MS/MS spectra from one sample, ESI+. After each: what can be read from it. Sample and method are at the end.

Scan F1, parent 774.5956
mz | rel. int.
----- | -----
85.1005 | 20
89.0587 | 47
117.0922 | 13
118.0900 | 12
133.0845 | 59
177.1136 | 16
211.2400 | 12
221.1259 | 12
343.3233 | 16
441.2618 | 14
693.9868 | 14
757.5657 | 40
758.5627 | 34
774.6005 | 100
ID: Neutral losses: NH3 to 757.5657. Fragments with one fitting formula: 89.0587 C4H9O2+, 85.1005 C6H13+. RT = 405 s

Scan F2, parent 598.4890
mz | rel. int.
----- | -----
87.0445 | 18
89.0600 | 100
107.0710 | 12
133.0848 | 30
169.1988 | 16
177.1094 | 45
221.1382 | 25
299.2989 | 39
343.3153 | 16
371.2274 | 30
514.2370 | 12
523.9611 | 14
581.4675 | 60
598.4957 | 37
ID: Ion formula probably C31H68NO9+. RT = 412 s

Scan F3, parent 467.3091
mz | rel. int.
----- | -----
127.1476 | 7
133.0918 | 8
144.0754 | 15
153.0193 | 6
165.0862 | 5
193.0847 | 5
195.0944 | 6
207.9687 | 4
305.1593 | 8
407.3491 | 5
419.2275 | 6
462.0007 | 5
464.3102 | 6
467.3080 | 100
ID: Fragments with one fitting formula: 144.0754 C5H10N3O2+, 127.1476 C9H19+. RT = 402 s

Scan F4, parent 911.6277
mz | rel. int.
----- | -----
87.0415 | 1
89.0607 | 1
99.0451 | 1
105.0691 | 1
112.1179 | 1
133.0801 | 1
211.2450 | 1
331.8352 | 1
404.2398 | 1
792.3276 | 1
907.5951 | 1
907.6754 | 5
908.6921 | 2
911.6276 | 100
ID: Fragments with one fitting formula: 105.0691 C8H9+. RT = 401 s

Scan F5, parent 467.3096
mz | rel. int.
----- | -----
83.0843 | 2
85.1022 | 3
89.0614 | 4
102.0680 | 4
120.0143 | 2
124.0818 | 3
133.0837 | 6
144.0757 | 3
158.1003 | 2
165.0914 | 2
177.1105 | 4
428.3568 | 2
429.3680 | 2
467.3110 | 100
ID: Fragments with one fitting formula: 144.0757 C5H10N3O2+, 83.0843 C6H11+. RT = 400 s

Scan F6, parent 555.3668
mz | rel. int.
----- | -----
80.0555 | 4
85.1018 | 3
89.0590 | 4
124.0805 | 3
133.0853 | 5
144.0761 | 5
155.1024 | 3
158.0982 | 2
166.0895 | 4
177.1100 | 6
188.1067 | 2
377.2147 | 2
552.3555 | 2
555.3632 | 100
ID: Fragments with one fitting formula: 89.0590 C4H9O2+, 85.1018 C6H13+. RT = 395 s

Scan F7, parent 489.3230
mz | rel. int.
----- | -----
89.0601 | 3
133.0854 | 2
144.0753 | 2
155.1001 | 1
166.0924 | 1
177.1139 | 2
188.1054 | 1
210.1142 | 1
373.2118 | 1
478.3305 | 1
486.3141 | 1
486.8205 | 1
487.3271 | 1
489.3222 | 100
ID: Fragments with one fitting formula: 144.0753 C5H10N3O2+, 89.0601 C4H9O2+. RT = 399 s

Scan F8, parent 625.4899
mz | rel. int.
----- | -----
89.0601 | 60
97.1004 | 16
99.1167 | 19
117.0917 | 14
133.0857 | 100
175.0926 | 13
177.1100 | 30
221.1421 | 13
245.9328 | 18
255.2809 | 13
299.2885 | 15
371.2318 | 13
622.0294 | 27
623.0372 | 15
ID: Ion formula probably C33H69O10+. Confidence 0.59. RT = 409 s.
Candidates for C33H68O10 [M+H]+, with the chance of each: 20% CCCCCCCCCCCCCCCOCCOCCOCCOCCOCCOCCOCCOCCOCCO; 80% none of these
Fragment ions: m/z 133.0857 C6H13O3+; m/z 117.0917 C6H13O2+; m/z 99.1167 C7H15+; m/z 97.1004 C7H13+; m/z 89.0601 C4H9O2+
